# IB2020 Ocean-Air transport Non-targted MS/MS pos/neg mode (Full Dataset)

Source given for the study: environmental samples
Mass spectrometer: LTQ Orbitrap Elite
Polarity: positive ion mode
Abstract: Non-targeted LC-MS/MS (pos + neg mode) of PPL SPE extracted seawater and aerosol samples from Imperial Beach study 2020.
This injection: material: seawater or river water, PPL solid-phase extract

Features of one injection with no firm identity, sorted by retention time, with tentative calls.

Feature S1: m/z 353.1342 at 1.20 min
{"Mz": [168.0667, 174.1116, 175.1153, 279.0971, 289.0812, 289.1171, 291.1333, 293.0769, 293.1129, 307.0909, 307.1277, 309.1075, 309.1429, 317.0765, 317.1121, 318.0962, 335.0849, 335.1223, 335.1605, 336.0688, 336.1087, 353.1334], "relInt": [2, 4, 4, 2, 3, 4, 3, 3, 4, 7, 6, 3, 2, 3, 5, 3, 11, 22, 3, 2, 3, 100], "label": ["C11H8N2+•", "C8H16NO3+", "", "C13H15N2O5+ (loss of C3H6O2)", "C14H13N2O5+ (loss of C2H8O2)", "C15H17N2O4+ (loss of CH2O2 + H2O)", "C15H19N2O4+ (loss of CH2O3)", "", "C14H17N2O5+ (loss of C2H4O2)", "C14H15N2O6+ (loss of C2H6O)", "C15H19N2O5+ (loss of CH2O2)", "C14H17N2O6+ (loss of C2H4O)", "C15H21N2O5+ (loss of CO2)", "", "C16H17N2O5+ (loss of 2 H2O)", "C16H16NO6+ (loss of H2O + NH3)", "", "C16H19N2O6+ (loss of H2O)", "", "", "", "precursor"]}
Annotation: Best ion formula, uncertain: C16H21N2O7+.

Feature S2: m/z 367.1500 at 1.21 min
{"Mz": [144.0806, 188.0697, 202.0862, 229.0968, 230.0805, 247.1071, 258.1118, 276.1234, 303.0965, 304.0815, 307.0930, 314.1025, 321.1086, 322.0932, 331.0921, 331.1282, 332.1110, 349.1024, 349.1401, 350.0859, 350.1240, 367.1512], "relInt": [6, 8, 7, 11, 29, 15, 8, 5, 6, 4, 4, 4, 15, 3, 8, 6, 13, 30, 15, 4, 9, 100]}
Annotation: Neutral losses: H2O + NH3 to 332.1110, 2 H2O to 331.1282. Small ions: 144.0806 C10H10N+. No confident formula. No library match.

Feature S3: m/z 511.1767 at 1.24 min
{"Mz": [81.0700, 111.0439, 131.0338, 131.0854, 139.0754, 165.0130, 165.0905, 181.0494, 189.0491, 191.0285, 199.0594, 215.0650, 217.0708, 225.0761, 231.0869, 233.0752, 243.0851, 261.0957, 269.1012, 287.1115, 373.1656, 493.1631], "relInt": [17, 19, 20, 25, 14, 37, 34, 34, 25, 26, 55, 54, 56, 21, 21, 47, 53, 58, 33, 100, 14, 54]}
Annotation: Small ions: 165.0905 C10H13O2+, 131.0854 C10H11+, 131.0338 C5H7O4+, 111.0439 C6H7O2+, 81.0700 C6H9+. No confident formula. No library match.

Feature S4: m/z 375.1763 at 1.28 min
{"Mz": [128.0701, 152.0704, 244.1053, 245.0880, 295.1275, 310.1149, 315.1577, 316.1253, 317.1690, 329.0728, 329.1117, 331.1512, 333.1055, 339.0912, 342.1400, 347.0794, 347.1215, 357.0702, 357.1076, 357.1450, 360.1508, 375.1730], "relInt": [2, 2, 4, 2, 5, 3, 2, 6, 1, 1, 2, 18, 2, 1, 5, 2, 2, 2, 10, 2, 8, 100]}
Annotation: Composition C16H27N2O8+; not identified further. A better scan would help confirm this.

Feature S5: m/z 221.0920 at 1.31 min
{"Mz": [130.0647, 158.0596, 165.0542, 175.0861, 179.1061, 204.0649, 221.0916], "relInt": [4, 9, 15, 100, 11, 4, 47], "label": ["C9H8N+ (loss of C2H5NO3)", "C10H8NO+ (loss of CH5NO2)", "C9H9O3+ (loss of C2H4N2)", "C10H11N2O+ (loss of CH2O2)", "", "C11H10NO3+ (loss of NH3)", "precursor"]}
Annotation: [M+H]+ of C11H12N2O3; best candidate, uncertain: Oxindolylalanine, NC(CC1C(=O)Nc2ccccc21)C(=O)O.
Candidates for C11H12N2O3 [M+H]+, with the chance of each: Oxindolylalanine, NC(CC1C(=O)Nc2ccccc21)C(=O)O 0.61; O=C(O)C1CC2c3ccccc3NOC2N1 0.04; 2-(3-amino-2-oxo-3,4-dihydro-1H-quinolin-4-yl)acetic acid, NC1C(=O)Nc2ccccc2C1CC(=O)O 0.04; O=C(O)C1CC2(O)c3ccccc3NC2N1 0.03; not listed 0.28

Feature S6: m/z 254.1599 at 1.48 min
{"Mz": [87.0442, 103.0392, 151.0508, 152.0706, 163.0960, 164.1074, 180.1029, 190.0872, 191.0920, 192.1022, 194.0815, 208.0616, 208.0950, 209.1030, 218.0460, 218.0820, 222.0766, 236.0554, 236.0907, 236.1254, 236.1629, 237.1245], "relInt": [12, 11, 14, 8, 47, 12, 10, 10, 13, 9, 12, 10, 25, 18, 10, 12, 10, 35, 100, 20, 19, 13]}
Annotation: Composition C10H24NO6+; not identified further. A better scan would help confirm this.

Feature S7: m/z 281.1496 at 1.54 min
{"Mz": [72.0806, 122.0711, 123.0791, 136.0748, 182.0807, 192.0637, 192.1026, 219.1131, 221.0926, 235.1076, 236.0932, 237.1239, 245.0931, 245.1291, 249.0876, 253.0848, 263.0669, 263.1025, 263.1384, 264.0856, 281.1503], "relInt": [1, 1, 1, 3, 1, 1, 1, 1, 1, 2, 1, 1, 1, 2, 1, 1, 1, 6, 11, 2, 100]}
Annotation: Neutral losses: H2O to 263.1384, C2H6O to 235.1076. Small ions: 136.0748 C8H10NO+, 122.0711 C6H8N3+, 72.0806 C4H10N+. No confident formula. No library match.

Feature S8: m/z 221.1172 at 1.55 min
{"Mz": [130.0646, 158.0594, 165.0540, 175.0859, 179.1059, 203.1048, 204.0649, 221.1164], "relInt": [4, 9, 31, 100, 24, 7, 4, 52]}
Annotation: Best ion formula, uncertain: C13H17O3+.
